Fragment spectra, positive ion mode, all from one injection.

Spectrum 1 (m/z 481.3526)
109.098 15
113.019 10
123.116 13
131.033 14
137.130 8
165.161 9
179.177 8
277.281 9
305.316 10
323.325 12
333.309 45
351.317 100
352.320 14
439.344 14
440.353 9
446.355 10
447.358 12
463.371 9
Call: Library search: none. No confident formula. Mass differences fit C2H2O to 439.344. Eluted at 13.0 min.

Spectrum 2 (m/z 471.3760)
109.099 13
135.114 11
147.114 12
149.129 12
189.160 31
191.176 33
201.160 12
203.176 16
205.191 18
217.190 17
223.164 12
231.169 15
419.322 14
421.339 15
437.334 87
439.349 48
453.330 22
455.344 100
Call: Likely formula C31H50O3 ([M+H]+, ion C31H51O3+). Much of the strong signal is not assigned to this ion. Eluted at 13.0 min.

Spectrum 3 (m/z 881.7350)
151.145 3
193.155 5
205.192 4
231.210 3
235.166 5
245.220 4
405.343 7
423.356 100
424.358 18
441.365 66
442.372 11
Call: Ion formula probably C60H97O4+. This ion alone may not settle the call. Much of the strong signal is not assigned to this ion. Eluted at 13.0 min.

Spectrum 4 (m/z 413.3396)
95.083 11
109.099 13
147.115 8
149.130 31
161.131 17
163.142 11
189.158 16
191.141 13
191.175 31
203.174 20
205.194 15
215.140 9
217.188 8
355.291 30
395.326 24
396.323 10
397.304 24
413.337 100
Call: Ion formula probably C28H45O2+. May be an in-source fragment. Much of the strong signal is not assigned to this ion. Eluted at 13.0 min.

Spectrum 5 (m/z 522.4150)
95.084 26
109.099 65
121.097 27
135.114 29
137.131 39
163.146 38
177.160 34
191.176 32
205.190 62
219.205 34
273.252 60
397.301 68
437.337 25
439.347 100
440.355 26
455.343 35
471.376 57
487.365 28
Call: Ion formula probably C31H56NO5+. This ion alone may not settle the call. Much of the strong signal is not assigned to this ion. Eluted at 13.0 min.

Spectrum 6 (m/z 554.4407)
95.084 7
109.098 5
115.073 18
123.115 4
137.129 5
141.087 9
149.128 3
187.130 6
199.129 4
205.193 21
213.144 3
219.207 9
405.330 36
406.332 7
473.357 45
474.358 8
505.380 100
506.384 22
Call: Ion formula C32H60NO6+; adduct and structure open. This scan alone may not settle the call. Eluted at 13.1 min.

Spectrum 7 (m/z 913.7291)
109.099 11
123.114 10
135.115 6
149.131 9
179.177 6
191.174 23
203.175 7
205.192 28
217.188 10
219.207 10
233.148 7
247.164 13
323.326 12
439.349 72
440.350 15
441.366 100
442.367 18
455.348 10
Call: Ion formula C60H97O6+; adduct and structure open. This scan alone may not settle the call. Much of the strong signal is not assigned to this ion. Eluted at 13.2 min.

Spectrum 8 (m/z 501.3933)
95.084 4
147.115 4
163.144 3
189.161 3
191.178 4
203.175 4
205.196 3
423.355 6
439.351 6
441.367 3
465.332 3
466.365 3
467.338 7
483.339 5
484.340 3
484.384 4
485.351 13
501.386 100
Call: Ion formula probably C32H53O4+. Eluted at 13.2 min.

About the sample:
Species: Euphorbia platyclada
MS platform: Maxis II q-TOF
Preparation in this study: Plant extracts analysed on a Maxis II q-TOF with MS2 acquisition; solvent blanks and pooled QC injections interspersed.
Study: Various plant parts
